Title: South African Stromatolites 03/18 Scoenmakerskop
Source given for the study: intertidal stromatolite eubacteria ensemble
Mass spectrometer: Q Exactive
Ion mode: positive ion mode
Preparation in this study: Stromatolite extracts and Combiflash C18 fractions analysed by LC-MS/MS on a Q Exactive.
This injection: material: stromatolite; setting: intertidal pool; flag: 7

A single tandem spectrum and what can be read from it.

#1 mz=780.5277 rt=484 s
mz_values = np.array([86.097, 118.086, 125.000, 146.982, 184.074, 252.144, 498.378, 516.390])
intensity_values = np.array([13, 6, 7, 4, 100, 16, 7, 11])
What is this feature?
Fragments with one fitting formula: 118.086 C5H12NO2+, 86.097 C5H12N+.
